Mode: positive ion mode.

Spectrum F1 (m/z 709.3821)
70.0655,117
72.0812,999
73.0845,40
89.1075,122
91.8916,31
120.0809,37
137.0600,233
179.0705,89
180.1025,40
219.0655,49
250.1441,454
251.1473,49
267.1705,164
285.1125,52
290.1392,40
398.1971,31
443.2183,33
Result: Low-mass fragments fit 137.0600 C8H9O2+, 89.1075 C4H13N2+, 72.0812 C4H10N+, 70.0655 C4H8N+. tR 2.9 min.

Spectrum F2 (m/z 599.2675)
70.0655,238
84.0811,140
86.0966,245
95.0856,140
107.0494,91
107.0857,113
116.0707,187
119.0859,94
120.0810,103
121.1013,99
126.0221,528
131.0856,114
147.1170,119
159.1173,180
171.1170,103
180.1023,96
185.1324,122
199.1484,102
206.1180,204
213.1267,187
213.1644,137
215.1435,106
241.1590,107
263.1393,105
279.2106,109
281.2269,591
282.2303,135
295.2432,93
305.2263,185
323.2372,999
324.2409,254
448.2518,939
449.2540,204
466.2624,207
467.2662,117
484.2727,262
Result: Low-mass fragments fit 171.1170 C13H15+, 159.1173 C12H15+, 147.1170 C11H15+, 131.0856 C10H11+, 120.0810 C8H10N+, 119.0859 C9H11+, 116.0707 C5H10NO2+, 107.0857 C8H11+, 107.0494 C7H7O+, 95.0856 C7H11+, 86.0966 C5H12N+, 84.0811 C5H10N+, 70.0655 C4H8N+. tR 2.9 min.

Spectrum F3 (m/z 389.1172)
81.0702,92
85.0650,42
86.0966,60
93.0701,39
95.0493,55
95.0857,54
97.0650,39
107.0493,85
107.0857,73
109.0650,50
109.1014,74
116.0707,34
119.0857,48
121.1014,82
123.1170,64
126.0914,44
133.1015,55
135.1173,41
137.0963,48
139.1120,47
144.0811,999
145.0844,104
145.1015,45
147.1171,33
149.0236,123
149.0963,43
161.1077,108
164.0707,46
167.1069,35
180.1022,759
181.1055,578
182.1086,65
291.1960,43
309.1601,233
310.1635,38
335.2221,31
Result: Ion C19H21N2O5S+, likely [M+H]+ of C19H20N2O5S; structure open. (p = 0.87). tR 2.9 min.
Annotated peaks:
- m/z 309.1601 C19H21N2O2+
- m/z 181.1055 C11H17S+
- m/z 180.1022 C10H14NO2+
- m/z 164.0707 C9H10NO2+
- m/z 161.1077 C10H13N2+
- m/z 149.0963 C10H13O+
- m/z 149.0236 C8H5O3+
- m/z 145.1015 C11H13+
- m/z 144.0811 C10H10N+
- m/z 139.1120 C9H15O+
- m/z 137.0963 C9H13O+
- m/z 135.1173 C10H15+
- m/z 133.1015 C10H13+
- m/z 126.0914 C7H12NO+
- m/z 123.1170 C9H15+
- m/z 119.0857 C9H11+
- m/z 109.1014 C8H13+
- m/z 109.0650 C7H9O+
- m/z 107.0857 C8H11+
- m/z 107.0493 C7H7O+
- m/z 95.0857 C7H11+
- m/z 95.0493 C6H7O+
- m/z 86.0966 C5H12N+
- m/z 85.0650 C5H9O+
- m/z 81.0702 C6H9+
Possible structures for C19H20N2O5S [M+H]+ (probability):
- O=C(CCc1ccc(OS(=O)(=O)O)cc1)NCCc1c[nH]c2ccccc12 (in silico), p=22%
- other, p=78%

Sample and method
Organism or sample type: Mus musculus
Acquired on: Q Exactive
Material: feces
Method: C18 positive mode DDA Q Exactive
Study: Maternal Infant Mouse Antibiotics
